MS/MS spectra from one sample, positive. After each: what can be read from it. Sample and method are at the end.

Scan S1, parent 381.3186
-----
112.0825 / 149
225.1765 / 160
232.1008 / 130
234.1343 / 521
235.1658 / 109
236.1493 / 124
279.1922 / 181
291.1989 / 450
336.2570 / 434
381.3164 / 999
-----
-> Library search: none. No formula scored well. It comes off at 19.8 min.

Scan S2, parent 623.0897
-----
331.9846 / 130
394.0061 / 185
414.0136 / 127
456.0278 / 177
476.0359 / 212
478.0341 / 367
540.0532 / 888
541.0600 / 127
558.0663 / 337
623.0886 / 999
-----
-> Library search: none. Tentative formulas, best first: C18H29N2O18P2+ (100% of fragment height). It comes off at 19.2 min.

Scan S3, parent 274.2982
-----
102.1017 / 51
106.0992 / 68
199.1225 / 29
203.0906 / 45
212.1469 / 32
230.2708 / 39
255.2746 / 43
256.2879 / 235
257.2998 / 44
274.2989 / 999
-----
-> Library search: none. No formula scored well. Losses from the precursor: H2O to 256.2879. Small ions: 102.1017 C4H12N3+. It comes off at 18.5 min.

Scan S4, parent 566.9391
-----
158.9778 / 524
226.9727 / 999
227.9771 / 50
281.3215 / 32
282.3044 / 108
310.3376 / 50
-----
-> Reads as inorganic or metal-containing ion. It comes off at 20.2 min.

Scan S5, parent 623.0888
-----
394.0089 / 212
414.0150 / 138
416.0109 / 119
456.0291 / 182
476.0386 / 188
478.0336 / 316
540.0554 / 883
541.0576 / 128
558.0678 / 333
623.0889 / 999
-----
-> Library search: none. Tentative formulas, best first: C18H29N2O18P2+ (100% of fragment height). It comes off at 19.7 min.

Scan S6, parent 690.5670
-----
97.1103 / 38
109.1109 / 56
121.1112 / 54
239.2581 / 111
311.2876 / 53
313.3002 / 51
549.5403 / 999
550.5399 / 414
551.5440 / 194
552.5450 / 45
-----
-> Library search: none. Tentative formulas, best first: C42H76NO6+ (56% of fragment height). It comes off at 20.5 min.

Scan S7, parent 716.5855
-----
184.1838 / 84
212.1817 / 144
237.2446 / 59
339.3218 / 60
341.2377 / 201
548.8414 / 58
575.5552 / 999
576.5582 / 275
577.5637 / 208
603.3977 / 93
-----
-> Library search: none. Tentative formulas, best first: C44H78NO6+ (69% of fragment height). It comes off at 14.4 min.

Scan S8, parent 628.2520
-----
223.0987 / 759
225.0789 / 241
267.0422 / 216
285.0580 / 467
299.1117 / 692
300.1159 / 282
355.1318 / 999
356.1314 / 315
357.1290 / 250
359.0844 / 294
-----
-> Reads as siloxane background ion. A better scan would help confirm this. It comes off at 12.3 min.

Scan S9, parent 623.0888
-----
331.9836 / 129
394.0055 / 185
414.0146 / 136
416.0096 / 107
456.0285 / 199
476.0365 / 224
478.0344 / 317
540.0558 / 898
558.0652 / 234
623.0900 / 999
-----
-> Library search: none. Tentative formulas, best first: C18H29N2O18P2+ (100% of fragment height). It comes off at 14.4 min.

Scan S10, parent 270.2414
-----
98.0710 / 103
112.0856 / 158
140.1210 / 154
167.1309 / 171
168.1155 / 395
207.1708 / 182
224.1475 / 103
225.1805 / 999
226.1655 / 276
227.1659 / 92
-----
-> Ion formula probably C16H32NO2+. A better scan would help confirm this. Some main peaks are unassigned, so the spectrum may be mixed. It comes off at 13.0 min.

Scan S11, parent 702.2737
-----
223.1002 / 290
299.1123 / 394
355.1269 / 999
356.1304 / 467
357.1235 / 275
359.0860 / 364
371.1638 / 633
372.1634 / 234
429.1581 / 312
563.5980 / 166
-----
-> Reads as siloxane background ion. A better scan would help confirm this. It comes off at 11.9 min.

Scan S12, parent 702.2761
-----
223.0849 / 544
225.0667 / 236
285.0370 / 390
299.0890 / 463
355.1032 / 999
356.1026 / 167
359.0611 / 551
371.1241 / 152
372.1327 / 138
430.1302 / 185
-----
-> Reads as siloxane background ion. A better scan would help confirm this. It comes off at 12.8 min.

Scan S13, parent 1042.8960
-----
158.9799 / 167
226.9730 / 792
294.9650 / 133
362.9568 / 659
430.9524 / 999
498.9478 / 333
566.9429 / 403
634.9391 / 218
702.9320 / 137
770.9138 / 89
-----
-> Ion formula probably C63H121NNaO8+. Another ion of the same compound would help confirm this. Some main peaks are unassigned, so the spectrum may be mixed. It comes off at 20.3 min.

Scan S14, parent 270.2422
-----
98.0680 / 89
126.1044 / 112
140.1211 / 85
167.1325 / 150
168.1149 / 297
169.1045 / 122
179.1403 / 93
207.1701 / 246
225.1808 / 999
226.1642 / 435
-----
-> Ion formula probably C16H32NO2+. A better scan would help confirm this. Some main peaks are unassigned, so the spectrum may be mixed. It comes off at 13.5 min.

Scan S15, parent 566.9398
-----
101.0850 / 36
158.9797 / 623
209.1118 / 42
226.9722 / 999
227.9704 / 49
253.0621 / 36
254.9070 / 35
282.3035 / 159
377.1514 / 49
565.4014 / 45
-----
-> Reads as inorganic or metal-containing ion. It comes off at 14.1 min.

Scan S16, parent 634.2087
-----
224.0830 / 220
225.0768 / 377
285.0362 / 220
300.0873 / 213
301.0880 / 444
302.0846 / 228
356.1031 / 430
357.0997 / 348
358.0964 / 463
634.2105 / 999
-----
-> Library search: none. Tentative formulas, best first: C37H32NO9+ (100% of fragment height). It comes off at 12.5 min.

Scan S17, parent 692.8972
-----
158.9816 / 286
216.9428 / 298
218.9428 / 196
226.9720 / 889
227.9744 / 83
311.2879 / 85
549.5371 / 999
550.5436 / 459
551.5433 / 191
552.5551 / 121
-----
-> Reads as inorganic or metal-containing ion. A better scan would help confirm this. It comes off at 20.4 min.

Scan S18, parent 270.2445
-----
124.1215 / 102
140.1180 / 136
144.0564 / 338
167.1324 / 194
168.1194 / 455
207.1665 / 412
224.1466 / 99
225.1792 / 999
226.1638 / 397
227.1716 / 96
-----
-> Ion formula probably C16H32NO2+. A better scan would help confirm this. Some main peaks are unassigned, so the spectrum may be mixed. It comes off at 12.5 min.

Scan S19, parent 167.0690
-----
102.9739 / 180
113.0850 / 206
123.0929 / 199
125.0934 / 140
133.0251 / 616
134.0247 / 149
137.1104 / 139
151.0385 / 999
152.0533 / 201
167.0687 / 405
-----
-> Ion formula probably C9H11O3+. A better scan would help confirm this. Some main peaks are unassigned, so the spectrum may be mixed. It comes off at 18.6 min.

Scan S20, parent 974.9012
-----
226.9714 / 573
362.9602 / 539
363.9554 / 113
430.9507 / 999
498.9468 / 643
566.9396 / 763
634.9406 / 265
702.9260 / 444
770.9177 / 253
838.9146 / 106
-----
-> Ion formula probably C62H120NO6+. A better scan would help confirm this. Some main peaks are unassigned, so the spectrum may be mixed. It comes off at 20.3 min.

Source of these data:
Organism listed for the study: Colostethus panamansis
Acquired on: maXis
Run details: medium: R2A broth; setting: ventral skin; extract: ethyl acetate
Data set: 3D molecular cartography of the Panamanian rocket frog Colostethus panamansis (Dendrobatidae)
Keywords: Colostethus panamansis, 3D molecular cartography, skin-associated bacteria
MassIVE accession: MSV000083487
